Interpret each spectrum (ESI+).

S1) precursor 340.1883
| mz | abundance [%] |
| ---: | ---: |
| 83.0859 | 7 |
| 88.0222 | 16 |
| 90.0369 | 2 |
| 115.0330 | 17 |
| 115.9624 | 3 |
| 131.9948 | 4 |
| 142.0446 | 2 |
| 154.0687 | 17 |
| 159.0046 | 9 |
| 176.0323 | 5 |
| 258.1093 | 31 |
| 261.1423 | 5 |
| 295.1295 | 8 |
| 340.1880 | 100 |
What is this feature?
C17H30N3S2+; most likely C17H29N3S2 as [M+H]+. No structure assigned. Estimated probability 0.76. Retention time: 10.2 min.
Assigned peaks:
  340.1880 precursor
  295.1295 C15H23N2S2+
  261.1423 C15H21N2S+
  258.1093 C11H20N3S2+
  176.0323 C5H10N3S2+
  159.0046 C5H7N2S2+
  154.0687 C8H12NS+
  142.0446 C5H8N3S+
  131.9948 C4H6NS2+
  115.9624 C3H2NS2+
  115.0330 C4H7N2S+
  90.0369 C3H8NS+
  88.0222 C3H6NS+
  83.0859 C6H11+

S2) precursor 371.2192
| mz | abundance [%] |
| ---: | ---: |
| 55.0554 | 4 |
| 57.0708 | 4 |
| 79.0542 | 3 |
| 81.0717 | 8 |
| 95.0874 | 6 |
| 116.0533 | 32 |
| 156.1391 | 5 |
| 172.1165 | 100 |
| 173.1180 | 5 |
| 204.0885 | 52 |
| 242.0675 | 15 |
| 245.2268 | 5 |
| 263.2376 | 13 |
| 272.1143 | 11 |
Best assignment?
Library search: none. Tentative formulas, best first: C19H35N2OS2+ (score 0.30, explains 68%). Small ions: 156.1391 C9H18NO+. Retention time: 10.7 min.

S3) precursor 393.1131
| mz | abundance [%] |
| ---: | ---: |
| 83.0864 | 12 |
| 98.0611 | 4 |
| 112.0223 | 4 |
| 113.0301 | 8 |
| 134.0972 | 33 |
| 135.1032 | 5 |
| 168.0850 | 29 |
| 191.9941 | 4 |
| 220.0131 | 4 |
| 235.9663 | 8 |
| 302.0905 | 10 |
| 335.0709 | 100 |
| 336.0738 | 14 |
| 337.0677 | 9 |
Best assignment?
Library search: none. No formula scored well. Small ions: 134.0972 C9H12N+, 83.0864 C6H11+. Retention time: 10.2 min.

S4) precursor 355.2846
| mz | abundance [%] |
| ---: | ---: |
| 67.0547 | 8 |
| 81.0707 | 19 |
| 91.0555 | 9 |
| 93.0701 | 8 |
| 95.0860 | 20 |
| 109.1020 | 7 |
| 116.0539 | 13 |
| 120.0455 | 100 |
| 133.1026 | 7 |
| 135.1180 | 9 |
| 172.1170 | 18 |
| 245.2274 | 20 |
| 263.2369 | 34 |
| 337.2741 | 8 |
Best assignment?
Tentative composition C21H39O4+. Some main peaks are unassigned, so the spectrum may be mixed. Retention time: 9.9 min.

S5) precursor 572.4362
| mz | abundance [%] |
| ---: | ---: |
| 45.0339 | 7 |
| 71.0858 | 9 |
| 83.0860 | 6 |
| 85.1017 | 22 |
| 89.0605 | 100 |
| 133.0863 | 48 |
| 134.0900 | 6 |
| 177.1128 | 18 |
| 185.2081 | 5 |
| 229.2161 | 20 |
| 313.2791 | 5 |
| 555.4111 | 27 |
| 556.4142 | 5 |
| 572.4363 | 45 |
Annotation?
Tentatively CCCCCCCCCCOCCOCCOCCOCCOCCOCCOCCOCCOCCO or a related isomer (C28H58O10, [M+NH4]+). Estimated probability 0.51. Retention time: 9.7 min.
Assigned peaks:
  572.4363 precursor
  555.4111 C28H59O10+
  229.2161 C14H29O2+
  177.1128 C8H17O4+
  133.0863 C6H13O3+
  89.0605 C4H9O2+
  85.1017 C6H13+
  83.0860 C6H11+
  71.0858 C5H11+
  45.0339 C2H5O+
Ranked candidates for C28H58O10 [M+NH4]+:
  CCCCCCCCCCOCCOCCOCCOCCOCCOCCOCCOCCOCCO (51%)
  CC(C)CCCCCCCOCCOCCOCCOCCOCCOCCOCCOCCOCCO (4%)
  something else (45%)

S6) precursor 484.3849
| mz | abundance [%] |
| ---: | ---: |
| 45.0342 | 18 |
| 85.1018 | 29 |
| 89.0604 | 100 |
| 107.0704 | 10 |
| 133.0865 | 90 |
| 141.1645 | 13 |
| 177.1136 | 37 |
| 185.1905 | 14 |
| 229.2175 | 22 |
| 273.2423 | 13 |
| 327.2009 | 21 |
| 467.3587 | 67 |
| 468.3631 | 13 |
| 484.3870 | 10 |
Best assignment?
Tentatively CCCCCCCCCCOCCOCCOCCOCCOCCOCCOCCO or a related isomer (C24H50O8, [M+NH4]+). Estimated probability 0.66. Retention time: 9.7 min.
Assigned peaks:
  484.3870 precursor
  467.3587 C24H51O8+
  327.2009 C14H31O8+
  229.2175 C14H29O2+
  185.1905 C12H25O+
  177.1136 C8H17O4+
  141.1645 C10H21+
  133.0865 C6H13O3+
  107.0704 C4H11O3+
  89.0604 C4H9O2+
  85.1018 C6H13+
  45.0342 C2H5O+
Ranked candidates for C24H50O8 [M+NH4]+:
  CCCCCCCCCCOCCOCCOCCOCCOCCOCCOCCO (66%)
  something else (34%)

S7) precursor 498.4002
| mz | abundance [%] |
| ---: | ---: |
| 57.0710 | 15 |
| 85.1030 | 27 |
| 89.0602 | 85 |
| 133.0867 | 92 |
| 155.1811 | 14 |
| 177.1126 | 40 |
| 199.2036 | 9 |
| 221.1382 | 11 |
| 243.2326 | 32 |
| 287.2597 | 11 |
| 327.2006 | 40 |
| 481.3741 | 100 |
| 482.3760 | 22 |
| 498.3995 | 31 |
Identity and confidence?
Tentatively CCCCCCCCCCCOCCOCCOCCOCCOCCOCCOCCO or a related isomer (C25H52O8, [M+NH4]+). Likely class: Organooxygen compounds. Estimated probability 0.53. Retention time: 10.1 min.
Assigned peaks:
  498.3995 precursor
  481.3741 C25H53O8+
  243.2326 C15H31O2+
  221.1382 C10H21O5+
  177.1126 C8H17O4+
  133.0867 C6H13O3+
  89.0602 C4H9O2+
  57.0710 C4H9+
Ranked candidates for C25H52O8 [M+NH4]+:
  CCCCCCCCCCCOCCOCCOCCOCCOCCOCCOCCO (53%)
  something else (47%)

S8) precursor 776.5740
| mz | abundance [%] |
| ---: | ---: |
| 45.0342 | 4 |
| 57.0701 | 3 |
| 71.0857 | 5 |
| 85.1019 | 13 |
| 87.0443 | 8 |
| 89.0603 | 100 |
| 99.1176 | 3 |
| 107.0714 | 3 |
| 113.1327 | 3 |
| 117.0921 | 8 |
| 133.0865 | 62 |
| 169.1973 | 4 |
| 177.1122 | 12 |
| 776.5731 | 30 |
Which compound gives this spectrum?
C38H82NO14+; most likely C38H78O14 as [M+NH4]+. No structure assigned. Likely class: Organooxygen compounds. Estimated probability 0.90. Retention time: 10.4 min.
Assigned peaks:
  776.5731 precursor
  177.1122 C8H17O4+
  133.0865 C6H13O3+
  117.0921 C6H13O2+
  89.0603 C4H9O2+
  87.0443 C4H7O2+
  85.1019 C6H13+
  71.0857 C5H11+
Ranked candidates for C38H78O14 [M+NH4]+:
  CCCCCCCCCCCCOCCOCCOCCOCCOCCOCCOCCOCCOCCOCCOCCOCCOCCO (30%)
  something else (70%)

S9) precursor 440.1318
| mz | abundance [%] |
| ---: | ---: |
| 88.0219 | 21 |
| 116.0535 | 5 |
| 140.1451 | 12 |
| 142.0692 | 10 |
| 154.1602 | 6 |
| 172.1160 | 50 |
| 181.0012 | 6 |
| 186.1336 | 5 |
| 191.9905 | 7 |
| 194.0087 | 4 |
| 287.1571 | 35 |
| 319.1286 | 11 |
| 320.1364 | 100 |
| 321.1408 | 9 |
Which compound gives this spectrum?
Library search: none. Tentative formulas, best first: C19H26N3O5S2+ (score 0.09, explains 86%). Small ions: 154.1602 C10H20N+. Retention time: 10.6 min.

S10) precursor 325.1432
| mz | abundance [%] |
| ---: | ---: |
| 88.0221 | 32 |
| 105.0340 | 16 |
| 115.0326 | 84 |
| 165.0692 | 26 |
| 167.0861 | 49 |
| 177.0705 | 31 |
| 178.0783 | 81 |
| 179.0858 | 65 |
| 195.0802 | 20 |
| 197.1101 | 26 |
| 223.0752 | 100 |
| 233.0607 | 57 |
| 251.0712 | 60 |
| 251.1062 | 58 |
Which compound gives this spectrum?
[M+H]+ of C20H20O4; best candidate, uncertain: diethyl (E)-2,3-diphenylbut-2-enedioate, CCOC(=O)C(=C(C(=O)OCC)c1ccccc1)c1ccccc1. Estimated probability 0.56. Retention time: 9.5 min.
Assigned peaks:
  251.1062 C17H15O2+
  251.0712 C16H11O3+
  223.0752 C15H11O2+
  195.0802 C14H11O+
  179.0858 C14H11+
  178.0783 C14H10+•
  177.0705 C14H9+
  167.0861 C13H11+
  105.0340 C7H5O+
Ranked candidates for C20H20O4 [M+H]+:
  diethyl (E)-2,3-diphenylbut-2-enedioate, CCOC(=O)C(=C(C(=O)OCC)c1ccccc1)c1ccccc1 (56%)
  something else (44%)

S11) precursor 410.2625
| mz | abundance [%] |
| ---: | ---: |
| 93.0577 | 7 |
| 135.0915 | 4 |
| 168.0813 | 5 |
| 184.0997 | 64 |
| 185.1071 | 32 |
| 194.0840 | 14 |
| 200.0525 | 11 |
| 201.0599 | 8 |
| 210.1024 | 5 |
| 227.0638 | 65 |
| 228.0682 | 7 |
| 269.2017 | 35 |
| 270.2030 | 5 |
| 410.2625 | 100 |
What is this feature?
Tentative composition C25H36N3S+. Estimated probability 0.69. Retention time: 10.8 min.
Assigned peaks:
  410.2625 precursor
  269.2017 C18H25N2+
  227.0638 C13H11N2S+
  210.1024 C13H12N3+
  200.0525 C12H10NS+
  194.0840 C13H10N2+•
  185.1071 C12H13N2+
  184.0997 C12H12N2+•
  168.0813 C12H10N+
  135.0915 C8H11N2+
  93.0577 C6H7N+•

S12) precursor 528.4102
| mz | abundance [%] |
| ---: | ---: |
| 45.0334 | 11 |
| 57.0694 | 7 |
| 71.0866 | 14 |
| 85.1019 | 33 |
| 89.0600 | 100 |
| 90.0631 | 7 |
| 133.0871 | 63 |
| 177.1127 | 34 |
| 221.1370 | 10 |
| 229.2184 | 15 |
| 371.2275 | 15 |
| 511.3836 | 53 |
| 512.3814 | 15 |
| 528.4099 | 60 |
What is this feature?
Tentatively CCCCCCCCCCOCCOCCOCCOCCOCCOCCOCCOCCO or a related isomer (C26H54O9, [M+NH4]+). Estimated probability 0.59. Retention time: 9.7 min.
Assigned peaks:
  528.4099 precursor
  512.3814 C25H54NO9+
  511.3836 C26H55O9+
  371.2275 C16H35O9+
  177.1127 C8H17O4+
  133.0871 C6H13O3+
  89.0600 C4H9O2+
  85.1019 C6H13+
  71.0866 C5H11+
  57.0694 C4H9+
  45.0334 C2H5O+
Ranked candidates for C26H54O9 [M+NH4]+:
  CCCCCCCCCCOCCOCCOCCOCCOCCOCCOCCOCCO (59%)
  CC(C)CCCCCCCOCCOCCOCCOCCOCCOCCOCCOCCO (4%)
  something else (37%)

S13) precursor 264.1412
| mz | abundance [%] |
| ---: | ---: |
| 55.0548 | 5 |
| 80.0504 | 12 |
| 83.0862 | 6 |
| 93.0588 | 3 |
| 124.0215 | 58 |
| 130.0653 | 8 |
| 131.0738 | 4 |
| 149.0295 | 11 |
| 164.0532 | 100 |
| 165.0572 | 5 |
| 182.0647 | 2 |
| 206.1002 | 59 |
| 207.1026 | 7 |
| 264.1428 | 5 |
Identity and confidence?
Tentative composition C15H22NOS+. Estimated probability 0.51. Retention time: 9.7 min.
Assigned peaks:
  264.1428 precursor
  206.1002 C12H16NS+
  164.0532 C9H10NS+
  149.0295 C8H7NS+•
  130.0653 C9H8N+
  124.0215 C6H6NS+
  83.0862 C6H11+
  80.0504 C5H6N+
  55.0548 C4H7+

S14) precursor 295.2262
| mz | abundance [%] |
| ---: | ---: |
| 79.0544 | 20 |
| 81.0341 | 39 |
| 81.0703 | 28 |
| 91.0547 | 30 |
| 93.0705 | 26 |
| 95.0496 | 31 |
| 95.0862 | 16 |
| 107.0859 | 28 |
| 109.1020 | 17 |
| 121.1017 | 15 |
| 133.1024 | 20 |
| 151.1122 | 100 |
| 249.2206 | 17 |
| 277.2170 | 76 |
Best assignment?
C18H31O3+; most likely C18H30O3 as [M+H]+. No structure assigned. Estimated probability 0.98. Retention time: 9.8 min.
Assigned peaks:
  277.2170 C18H29O2+
  151.1122 C10H15O+
  133.1024 C10H13+
  121.1017 C9H13+
  109.1020 C8H13+
  107.0859 C8H11+
  95.0862 C7H11+
  95.0496 C6H7O+
  93.0705 C7H9+
  91.0547 C7H7+
  81.0703 C6H9+
  81.0341 C5H5O+
  79.0544 C6H7+

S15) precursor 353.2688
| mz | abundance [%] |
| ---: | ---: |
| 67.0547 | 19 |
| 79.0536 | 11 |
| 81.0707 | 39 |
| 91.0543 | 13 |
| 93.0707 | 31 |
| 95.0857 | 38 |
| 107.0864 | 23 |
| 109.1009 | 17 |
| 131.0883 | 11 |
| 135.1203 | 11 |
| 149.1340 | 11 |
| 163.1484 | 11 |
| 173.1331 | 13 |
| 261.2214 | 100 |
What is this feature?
A weak lead: MG 18:3, C21H36O4, [M+H]+. Estimated probability 0.57. Retention time: 9.5 min.
Assigned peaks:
  261.2214 C18H29O+
  173.1331 C13H17+
  163.1484 C12H19+
  109.1009 C8H13+
  107.0864 C8H11+
  95.0857 C7H11+
  93.0707 C7H9+
  91.0543 C7H7+
  81.0707 C6H9+
  79.0536 C6H7+
  67.0547 C5H7+

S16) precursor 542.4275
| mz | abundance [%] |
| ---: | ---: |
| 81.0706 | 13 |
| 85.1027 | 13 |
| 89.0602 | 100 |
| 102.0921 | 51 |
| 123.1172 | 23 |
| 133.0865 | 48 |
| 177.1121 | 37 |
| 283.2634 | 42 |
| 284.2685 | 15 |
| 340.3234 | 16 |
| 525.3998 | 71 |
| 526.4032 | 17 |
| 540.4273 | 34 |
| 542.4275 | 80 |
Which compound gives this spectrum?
Tentative composition C27H60NO9+. Estimated probability 0.62. Retention time: 10.1 min.
Assigned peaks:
  542.4275 precursor
  525.3998 C27H57O9+
  283.2634 C18H35O2+
  177.1121 C8H17O4+
  133.0865 C6H13O3+
  123.1172 C9H15+
  89.0602 C4H9O2+
  81.0706 C6H9+

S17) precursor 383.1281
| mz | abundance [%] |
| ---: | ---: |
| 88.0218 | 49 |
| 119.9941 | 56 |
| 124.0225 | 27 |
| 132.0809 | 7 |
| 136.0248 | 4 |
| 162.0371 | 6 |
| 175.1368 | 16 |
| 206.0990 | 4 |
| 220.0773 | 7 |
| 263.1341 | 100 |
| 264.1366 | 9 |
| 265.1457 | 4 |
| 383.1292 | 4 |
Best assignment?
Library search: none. Tentative formulas, best first: C17H23N2O6S+ (score 0.25, explains 96%). Small ions: 132.0809 C9H10N+. Retention time: 10.0 min.

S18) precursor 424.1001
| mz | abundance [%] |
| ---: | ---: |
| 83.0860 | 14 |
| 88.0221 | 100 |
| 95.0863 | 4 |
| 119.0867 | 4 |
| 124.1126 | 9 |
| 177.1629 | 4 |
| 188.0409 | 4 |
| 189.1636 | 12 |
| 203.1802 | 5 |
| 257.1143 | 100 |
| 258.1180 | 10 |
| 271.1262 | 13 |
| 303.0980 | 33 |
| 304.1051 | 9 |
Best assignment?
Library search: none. Tentative formulas, best first: C18H22N3O5S2+ (score 0.50, explains 88%). If right, neutral C18H21N3O5S2, [M+H]+. Under C18H22N3O5S2+: fragments: 271.1262 C16H19N2S+, 124.1126 C8H14N+, 119.0867 C9H11+, 95.0863 C7H11+, 88.0221 C3H6NS+, 83.0860 C6H11+. Retention time: 10.2 min.

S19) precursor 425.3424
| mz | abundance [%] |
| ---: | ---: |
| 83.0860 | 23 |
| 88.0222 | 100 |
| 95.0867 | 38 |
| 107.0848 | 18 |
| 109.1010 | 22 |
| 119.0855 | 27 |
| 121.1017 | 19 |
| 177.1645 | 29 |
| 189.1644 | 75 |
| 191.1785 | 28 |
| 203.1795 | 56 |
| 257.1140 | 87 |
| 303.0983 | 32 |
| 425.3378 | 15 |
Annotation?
Ion formula C29H45O2+; adduct and structure open. Likely class: Prenol lipids. This scan alone may not settle the call. Estimated probability 0.96. Retention time: 10.2 min.
Assigned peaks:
  425.3378 precursor
  203.1795 C15H23+
  189.1644 C14H21+
  177.1645 C13H21+
  121.1017 C9H13+
  119.0855 C9H11+
  109.1010 C8H13+
  95.0867 C7H11+
  83.0860 C6H11+

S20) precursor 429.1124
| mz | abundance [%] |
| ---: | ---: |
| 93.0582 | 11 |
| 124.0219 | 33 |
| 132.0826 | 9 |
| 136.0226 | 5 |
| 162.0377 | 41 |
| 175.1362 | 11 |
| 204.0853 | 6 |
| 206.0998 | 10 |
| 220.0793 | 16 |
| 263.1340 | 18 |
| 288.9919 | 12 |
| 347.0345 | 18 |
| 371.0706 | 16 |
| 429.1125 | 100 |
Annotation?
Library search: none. Tentative formulas, best first: C21H21N2O6S+ (score 0.09, explains 90%). Retention time: 10.7 min.

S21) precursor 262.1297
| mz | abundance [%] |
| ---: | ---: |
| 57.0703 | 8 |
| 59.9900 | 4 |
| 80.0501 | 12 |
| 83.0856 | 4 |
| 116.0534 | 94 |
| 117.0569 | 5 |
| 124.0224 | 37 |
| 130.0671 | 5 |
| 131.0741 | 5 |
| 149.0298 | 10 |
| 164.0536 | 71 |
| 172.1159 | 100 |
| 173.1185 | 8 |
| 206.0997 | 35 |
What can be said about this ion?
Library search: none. No formula scored well. Small ions: 80.0501 C5H6N+, 57.0703 C4H9+. Retention time: 9.7 min.

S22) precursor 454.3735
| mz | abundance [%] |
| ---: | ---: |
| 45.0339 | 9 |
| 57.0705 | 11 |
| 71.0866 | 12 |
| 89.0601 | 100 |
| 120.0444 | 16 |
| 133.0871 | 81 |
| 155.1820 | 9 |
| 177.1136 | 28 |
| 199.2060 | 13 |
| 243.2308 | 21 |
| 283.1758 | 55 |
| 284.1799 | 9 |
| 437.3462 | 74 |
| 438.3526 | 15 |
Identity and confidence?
Tentatively CCCCCCCCCCCOCCOCCOCCOCCOCCOCCO or a related isomer (C23H48O7, [M+NH4]+). Estimated probability 0.64. Retention time: 10.1 min.
Assigned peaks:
  283.1758 C12H27O7+
  199.2060 C13H27O+
  177.1136 C8H17O4+
  133.0871 C6H13O3+
  89.0601 C4H9O2+
  71.0866 C5H11+
  57.0705 C4H9+
  45.0339 C2H5O+
Ranked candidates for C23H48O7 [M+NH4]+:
  CCCCCCCCCCCOCCOCCOCCOCCOCCOCCO (64%)
  something else (36%)

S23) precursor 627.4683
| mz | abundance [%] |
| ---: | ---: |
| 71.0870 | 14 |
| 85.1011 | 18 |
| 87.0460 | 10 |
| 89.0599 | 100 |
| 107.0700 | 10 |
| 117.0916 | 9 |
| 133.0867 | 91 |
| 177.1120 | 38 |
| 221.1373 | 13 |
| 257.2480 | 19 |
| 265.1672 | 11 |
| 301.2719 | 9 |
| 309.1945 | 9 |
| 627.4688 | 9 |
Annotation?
Tentatively CCCCCCCCCCCCOCCOCCOCCOCCOCCOCCOCCOCCOCCOCCO or a related isomer (C32H66O11, [M+H]+). Estimated probability 0.53. Retention time: 10.4 min.
Assigned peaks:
  627.4688 precursor
  257.2480 C16H33O2+
  177.1120 C8H17O4+
  133.0867 C6H13O3+
  117.0916 C6H13O2+
  107.0700 C4H11O3+
  89.0599 C4H9O2+
  85.1011 C6H13+
Ranked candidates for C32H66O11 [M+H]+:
  CCCCCCCCCCCCOCCOCCOCCOCCOCCOCCOCCOCCOCCOCCO (53%)
  something else (47%)

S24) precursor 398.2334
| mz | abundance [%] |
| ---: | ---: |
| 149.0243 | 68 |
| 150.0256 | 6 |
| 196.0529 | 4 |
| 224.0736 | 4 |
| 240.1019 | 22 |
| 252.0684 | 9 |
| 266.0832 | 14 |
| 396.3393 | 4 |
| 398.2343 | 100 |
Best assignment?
Likely Diethylamino hydroxybenzoyl hexyl benzoate, CCCCCCOC(=O)c1ccccc1C(=O)c1ccc(N(CC)CC)cc1O or a close isomer (C24H31NO4, [M+H]+). Estimated probability 0.78. Retention time: 10.6 min.
Assigned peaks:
  398.2343 precursor
  240.1019 C15H14NO2+
  149.0243 C8H5O3+
Ranked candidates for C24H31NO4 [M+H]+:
  Diethylamino hydroxybenzoyl hexyl benzoate, CCCCCCOC(=O)c1ccccc1C(=O)c1ccc(N(CC)CC)cc1O (44%)
  hexyl 2-[3-(diethylamino)-2-hydroxybenzoyl]benzoate, CCCCCCOC(=O)c1ccccc1C(=O)c1cccc(N(CC)CC)c1O (3%)
  something else (53%)

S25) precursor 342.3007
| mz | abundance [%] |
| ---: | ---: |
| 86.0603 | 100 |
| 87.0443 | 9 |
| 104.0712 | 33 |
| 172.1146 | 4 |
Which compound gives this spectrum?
Tentatively GABA-C16:0, CCCCCCCCCCCCCCCC(=O)NCCCC(=O)O or a related isomer (C20H39NO3, [M+H]+). Estimated probability 0.69. Retention time: 10.6 min.
Assigned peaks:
  104.0712 C4H10NO2+
  87.0443 C4H7O2+
  86.0603 C4H8NO+
Ranked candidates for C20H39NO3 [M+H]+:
  GABA-C16:0, CCCCCCCCCCCCCCCC(=O)NCCCC(=O)O (69%)
  something else (31%)

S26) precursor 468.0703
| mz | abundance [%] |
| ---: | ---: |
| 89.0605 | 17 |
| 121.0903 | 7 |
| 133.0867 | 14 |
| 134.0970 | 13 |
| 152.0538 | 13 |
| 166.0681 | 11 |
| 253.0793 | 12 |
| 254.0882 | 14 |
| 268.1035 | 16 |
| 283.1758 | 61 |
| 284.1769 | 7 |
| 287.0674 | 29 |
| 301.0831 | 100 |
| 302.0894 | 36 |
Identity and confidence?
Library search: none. No formula scored well. Small ions: 134.0970 C9H12N+, 133.0867 C6H13O3+, 89.0605 C4H9O2+. Possible markers: 89.0605 (polyethylene glycol unit). Retention time: 10.3 min.

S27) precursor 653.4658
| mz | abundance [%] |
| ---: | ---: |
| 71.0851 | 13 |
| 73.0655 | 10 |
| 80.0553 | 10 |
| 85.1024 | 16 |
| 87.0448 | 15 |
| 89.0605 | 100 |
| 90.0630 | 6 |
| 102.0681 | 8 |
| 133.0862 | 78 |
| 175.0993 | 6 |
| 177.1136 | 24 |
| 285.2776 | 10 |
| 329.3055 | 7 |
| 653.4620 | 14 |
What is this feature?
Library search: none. No formula scored well. Small ions: 89.0605 C4H9O2+, 87.0448 C4H7O2+, 73.0655 C4H9O+, 71.0851 C5H11+. Possible markers: 89.0605 (polyethylene glycol unit). Retention time: 10.9 min.

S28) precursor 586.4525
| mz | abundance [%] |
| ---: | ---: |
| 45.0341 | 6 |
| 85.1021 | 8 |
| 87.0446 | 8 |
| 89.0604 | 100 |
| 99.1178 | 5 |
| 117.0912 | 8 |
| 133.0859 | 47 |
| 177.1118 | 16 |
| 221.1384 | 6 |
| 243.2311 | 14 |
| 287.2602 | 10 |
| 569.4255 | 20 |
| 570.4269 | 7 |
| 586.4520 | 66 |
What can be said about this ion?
Tentatively CCCCCCCCCCCOCCOCCOCCOCCOCCOCCOCCOCCOCCO or a related isomer (C29H60O10, [M+NH4]+). Likely class: Organooxygen compounds. Estimated probability 0.70. Retention time: 10.1 min.
Assigned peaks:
  586.4520 precursor
  569.4255 C29H61O10+
  287.2602 C17H35O3+
  221.1384 C10H21O5+
  177.1118 C8H17O4+
  133.0859 C6H13O3+
  117.0912 C6H13O2+
  99.1178 C7H15+
  89.0604 C4H9O2+
  87.0446 C4H7O2+
  85.1021 C6H13+
  45.0341 C2H5O+
Ranked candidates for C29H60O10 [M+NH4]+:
  CCCCCCCCCCCOCCOCCOCCOCCOCCOCCOCCOCCOCCO (70%)
  something else (30%)

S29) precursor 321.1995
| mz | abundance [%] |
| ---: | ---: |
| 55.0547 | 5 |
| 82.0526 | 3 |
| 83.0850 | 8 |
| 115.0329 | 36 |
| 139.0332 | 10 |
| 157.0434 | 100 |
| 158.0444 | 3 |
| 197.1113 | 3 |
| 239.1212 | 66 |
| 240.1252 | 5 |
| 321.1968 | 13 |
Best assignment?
C18H29N2OS+; most likely C18H28N2OS as [M+H]+. No structure assigned. Likely class: Organonitrogen compounds. Estimated probability 0.81. Retention time: 10.9 min.
Assigned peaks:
  321.1968 precursor
  239.1212 C12H19N2OS+
  157.0434 C6H9N2OS+
  139.0332 C6H7N2S+
  115.0329 C4H7N2S+
  83.0850 C6H11+
  55.0547 C4H7+

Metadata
Mass spectrometer: ESI-qQTOF Impact II
This injection: method: positive mode UPLC-MS/MS; extract: ethyl acetate crude extract; medium: A1; run type: medium control
Study: Streptomyces sp. BRA-346 CultureMediaVariation
Repository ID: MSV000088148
